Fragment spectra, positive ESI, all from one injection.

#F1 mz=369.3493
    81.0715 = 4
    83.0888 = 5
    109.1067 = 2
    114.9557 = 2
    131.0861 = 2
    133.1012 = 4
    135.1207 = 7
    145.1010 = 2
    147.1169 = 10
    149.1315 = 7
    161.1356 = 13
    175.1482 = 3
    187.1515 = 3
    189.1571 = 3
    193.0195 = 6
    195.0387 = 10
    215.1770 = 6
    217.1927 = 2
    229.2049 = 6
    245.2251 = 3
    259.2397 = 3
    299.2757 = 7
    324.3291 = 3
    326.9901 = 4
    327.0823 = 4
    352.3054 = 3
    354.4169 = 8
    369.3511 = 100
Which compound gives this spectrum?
Ion formula probably C27H45+. Retention 9.2 min.

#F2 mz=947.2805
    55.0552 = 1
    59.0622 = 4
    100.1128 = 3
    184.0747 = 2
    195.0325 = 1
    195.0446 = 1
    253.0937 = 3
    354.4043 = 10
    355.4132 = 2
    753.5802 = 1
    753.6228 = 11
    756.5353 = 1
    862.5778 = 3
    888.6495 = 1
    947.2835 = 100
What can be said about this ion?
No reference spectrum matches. No formula scored well. Fragments with one fitting formula: 100.1128 C6H14N+, 55.0552 C4H7+. Retention 9.4 min.

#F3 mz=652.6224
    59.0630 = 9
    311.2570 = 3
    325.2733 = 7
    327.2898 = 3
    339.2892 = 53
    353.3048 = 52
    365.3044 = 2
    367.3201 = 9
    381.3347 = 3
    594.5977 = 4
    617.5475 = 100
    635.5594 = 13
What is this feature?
Ion formula probably C41H82NO4+. Another ion of the same compound would help confirm this. Retention 8.3 min.

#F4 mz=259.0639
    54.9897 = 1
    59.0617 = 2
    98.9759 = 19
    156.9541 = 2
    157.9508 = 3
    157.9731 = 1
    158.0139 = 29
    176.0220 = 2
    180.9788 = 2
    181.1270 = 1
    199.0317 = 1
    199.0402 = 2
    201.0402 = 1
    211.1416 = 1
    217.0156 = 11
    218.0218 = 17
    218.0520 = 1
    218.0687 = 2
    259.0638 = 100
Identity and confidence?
Reads as iron adduct ion (FeC13H17NO+). Retention 8.9 min.

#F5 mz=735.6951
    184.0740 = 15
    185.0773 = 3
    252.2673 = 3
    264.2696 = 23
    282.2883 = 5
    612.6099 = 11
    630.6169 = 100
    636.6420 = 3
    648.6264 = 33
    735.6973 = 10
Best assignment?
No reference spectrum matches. Tentative formulas, best first: C46H91N2O4+ (score 0.68, explains 89%). If right, neutral C46H90N2O4, [M+H]+. Under C46H91N2O4+: assigned ions: 648.6264 C42H82NO3+, 630.6169 C42H80NO2+, 264.2696 C18H34N+. Retention 8.5 min.

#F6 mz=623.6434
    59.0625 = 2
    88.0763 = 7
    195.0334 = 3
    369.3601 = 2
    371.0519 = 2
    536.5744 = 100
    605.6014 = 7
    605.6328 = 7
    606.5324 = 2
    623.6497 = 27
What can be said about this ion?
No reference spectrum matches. Tentative formulas, best first: C40H83N2O2+ (score 0.73, explains 52%). If right, neutral C40H82N2O2, [M+H]+. Under C40H83N2O2+: fragment formulas: 605.6328 C40H81N2O+, 536.5744 C36H74NO+, 88.0763 C4H10NO+. Retention 8.9 min.

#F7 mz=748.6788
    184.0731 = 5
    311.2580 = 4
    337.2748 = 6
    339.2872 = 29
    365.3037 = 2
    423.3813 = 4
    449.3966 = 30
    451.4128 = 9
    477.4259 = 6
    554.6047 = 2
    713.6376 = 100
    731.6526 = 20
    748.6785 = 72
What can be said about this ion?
The ion is C47H90NO5+. Retention 9.4 min.

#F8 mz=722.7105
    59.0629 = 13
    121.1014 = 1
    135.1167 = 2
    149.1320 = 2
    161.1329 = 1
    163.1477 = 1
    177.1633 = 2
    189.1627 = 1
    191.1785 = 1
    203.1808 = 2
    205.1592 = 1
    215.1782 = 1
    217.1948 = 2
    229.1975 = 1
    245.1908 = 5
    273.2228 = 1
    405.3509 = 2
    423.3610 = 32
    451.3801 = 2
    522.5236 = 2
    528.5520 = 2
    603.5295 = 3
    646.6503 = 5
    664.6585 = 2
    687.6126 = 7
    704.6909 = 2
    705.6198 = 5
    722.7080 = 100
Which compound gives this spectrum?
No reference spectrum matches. No formula scored well. Fragments with one fitting formula: 149.1320 C11H17+, 135.1167 C10H15+. Retention 9.1 min.

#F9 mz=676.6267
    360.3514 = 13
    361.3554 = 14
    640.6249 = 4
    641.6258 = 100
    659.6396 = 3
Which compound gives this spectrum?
Reads as inorganic or metal-containing ion. Retention 9.3 min.

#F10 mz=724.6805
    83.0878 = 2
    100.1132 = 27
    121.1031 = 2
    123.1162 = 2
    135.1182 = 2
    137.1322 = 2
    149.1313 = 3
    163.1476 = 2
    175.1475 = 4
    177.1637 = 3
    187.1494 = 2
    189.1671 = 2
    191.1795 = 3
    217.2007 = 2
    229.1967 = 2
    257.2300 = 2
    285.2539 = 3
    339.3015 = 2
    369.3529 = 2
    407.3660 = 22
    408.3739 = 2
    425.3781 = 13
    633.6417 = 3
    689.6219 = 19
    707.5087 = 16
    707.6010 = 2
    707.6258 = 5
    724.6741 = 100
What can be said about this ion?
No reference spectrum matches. No formula scored well. Fragments with one fitting formula: 137.1322 C10H17+, 100.1132 C6H14N+. Retention 8.9 min.

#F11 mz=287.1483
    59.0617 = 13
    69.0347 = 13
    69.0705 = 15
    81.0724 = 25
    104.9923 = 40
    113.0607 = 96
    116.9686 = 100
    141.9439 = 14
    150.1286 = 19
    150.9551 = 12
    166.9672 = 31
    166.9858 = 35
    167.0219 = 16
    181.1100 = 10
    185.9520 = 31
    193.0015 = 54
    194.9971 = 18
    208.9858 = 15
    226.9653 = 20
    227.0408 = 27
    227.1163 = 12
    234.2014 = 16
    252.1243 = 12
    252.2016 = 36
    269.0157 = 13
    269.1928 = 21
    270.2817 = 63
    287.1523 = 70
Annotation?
Ion formula probably C14H23O6+. Another ion of the same compound would help confirm this. Retention 9.2 min.

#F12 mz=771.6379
    59.0633 = 7
    184.0739 = 2 <C5H15NO4P+>
    341.2946 = 1
    342.3058 = 1
    352.2149 = 1
    355.4072 = 3 <C23H51N2+>
    452.5082 = 1
    577.5834 = 1
    577.6143 = 2
    629.5447 = 3
    629.5713 = 2
    630.5478 = 23
    769.1393 = 1
    771.6362 = 100 <C44H88N2O6P+ precursor>
Best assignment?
Tentatively the lipid SM 39:2;O2 (C44H87N2O6P, [M+H]+). Retention 9.2 min.

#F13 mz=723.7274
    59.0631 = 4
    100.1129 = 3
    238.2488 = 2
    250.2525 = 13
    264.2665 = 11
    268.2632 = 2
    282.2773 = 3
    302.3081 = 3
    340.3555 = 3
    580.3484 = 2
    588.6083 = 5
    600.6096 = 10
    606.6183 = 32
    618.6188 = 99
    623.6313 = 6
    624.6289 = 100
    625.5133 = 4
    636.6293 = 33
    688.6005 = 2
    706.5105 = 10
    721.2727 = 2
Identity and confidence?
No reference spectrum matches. Tentative formulas, best first: C46H95N2O3+ (score 0.09, explains 51%). Retention 8.7 min.

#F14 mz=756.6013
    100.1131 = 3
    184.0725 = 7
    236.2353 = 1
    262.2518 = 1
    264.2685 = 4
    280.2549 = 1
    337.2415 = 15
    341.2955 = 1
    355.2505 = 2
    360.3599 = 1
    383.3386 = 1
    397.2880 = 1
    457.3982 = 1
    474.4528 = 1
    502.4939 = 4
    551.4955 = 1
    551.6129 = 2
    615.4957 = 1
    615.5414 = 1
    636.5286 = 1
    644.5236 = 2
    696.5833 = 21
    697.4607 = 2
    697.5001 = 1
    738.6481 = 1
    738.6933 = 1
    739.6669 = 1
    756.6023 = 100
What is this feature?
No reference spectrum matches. No formula scored well. Mass differences fit C2H4O2 to 696.5833. Fragments with one fitting formula: 100.1131 C6H14N+. Retention 9.3 min.

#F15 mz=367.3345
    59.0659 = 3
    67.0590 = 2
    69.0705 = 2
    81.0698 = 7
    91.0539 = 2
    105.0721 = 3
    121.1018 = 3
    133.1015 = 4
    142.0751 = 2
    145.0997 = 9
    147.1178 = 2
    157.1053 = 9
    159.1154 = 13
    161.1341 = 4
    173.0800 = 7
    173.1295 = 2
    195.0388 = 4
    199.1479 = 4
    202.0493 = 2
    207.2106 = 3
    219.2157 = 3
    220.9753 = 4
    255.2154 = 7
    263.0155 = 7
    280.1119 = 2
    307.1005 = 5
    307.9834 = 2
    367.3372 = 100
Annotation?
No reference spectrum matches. No formula scored well. Fragments with one fitting formula: 147.1178 C11H15+, 133.1015 C10H13+, 121.1018 C9H13+, 91.0539 C7H7+, 81.0698 C6H9+, 69.0705 C5H9+. Often a marker: 91.0539 (benzyl or tropylium); isomers are possible. Retention 9.5 min.

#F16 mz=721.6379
    59.0626 = 36
    184.0733 = 10 <C9H12O4+•>
    264.2674 = 3 <C18H34N+>
    309.3174 = 3 <C21H41O+>
    311.2557 = 3
    338.3437 = 6 <C22H44NO+>
    368.3016 = 4
    423.3667 = 12
    424.3653 = 14
    451.2238 = 4
    523.5945 = 9 <C35H75N2+>
    580.5289 = 42 <C36H70NO4+>
    604.6409 = 5 <C41H82NO+>
    606.5500 = 32
    621.6280 = 10 <C40H81N2O2+>
    622.6332 = 27
    645.6276 = 5 <C42H81N2O2+ loss of C2H4O3>
    648.5613 = 3 <C40H74NO5+ loss of C4H11N>
    658.6360 = 8
    661.5025 = 6
    676.6544 = 5
    676.6786 = 5
    686.6035 = 7
    703.6682 = 4
    704.4975 = 5
    704.5794 = 3
    704.6324 = 5
    721.6324 = 100
Identity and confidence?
Ion formula probably C44H85N2O5+. Another ion of the same compound would help confirm this. Retention 8.8 min.

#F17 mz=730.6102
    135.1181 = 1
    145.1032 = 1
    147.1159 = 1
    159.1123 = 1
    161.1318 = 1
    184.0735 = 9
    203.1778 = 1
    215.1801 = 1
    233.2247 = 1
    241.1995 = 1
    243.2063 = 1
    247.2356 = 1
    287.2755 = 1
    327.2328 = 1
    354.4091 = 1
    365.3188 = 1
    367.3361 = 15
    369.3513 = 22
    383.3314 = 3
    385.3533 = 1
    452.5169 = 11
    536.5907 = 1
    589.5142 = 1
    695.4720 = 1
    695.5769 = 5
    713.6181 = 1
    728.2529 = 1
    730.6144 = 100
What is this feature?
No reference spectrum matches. Tentative formulas, best first: C42H85NO6P+ (score 0.75, explains 86%). Under C42H85NO6P+: assigned ions: 695.5769 C42H80O5P+, 452.5169 C31H66N+, 383.3314 C27H43O+, 369.3513 C27H45+, 367.3361 C27H43+, 354.4091 C24H52N+, 327.2328 C22H31O2+, 287.2755 C21H35+, 184.0735 C5H15NO4P+, 147.1159 C11H15+, 135.1181 C10H15+. Mass differences fit H2O + NH3 to 695.5769. Retention 9.2 min.

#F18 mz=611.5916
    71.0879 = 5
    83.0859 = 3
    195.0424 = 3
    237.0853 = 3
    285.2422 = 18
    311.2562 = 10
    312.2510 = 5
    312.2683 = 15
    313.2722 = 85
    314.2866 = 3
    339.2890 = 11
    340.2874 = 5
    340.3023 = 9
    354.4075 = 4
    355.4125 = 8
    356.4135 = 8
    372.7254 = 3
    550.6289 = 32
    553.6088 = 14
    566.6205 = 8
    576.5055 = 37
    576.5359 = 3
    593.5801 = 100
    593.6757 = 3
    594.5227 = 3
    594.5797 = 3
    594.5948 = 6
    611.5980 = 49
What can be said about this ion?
Ion formula probably C39H79O4+. A better scan would help confirm this. Retention 9.3 min.

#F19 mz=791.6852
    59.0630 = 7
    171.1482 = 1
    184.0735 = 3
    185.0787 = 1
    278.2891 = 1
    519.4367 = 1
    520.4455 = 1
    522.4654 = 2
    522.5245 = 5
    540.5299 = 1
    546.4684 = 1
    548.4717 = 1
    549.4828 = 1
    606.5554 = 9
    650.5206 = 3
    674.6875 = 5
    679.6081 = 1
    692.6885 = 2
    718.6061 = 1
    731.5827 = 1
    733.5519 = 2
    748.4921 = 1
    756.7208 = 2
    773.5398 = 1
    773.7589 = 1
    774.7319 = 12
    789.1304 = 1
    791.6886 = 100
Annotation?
Ion formula probably C48H91N2O6+. Another ion of the same compound would help confirm this. Retention 9.5 min.

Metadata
Organism: Homo sapiens
Run details: method: positive mode QTOF; strain: HepG2; material: cultured liver cells
Study: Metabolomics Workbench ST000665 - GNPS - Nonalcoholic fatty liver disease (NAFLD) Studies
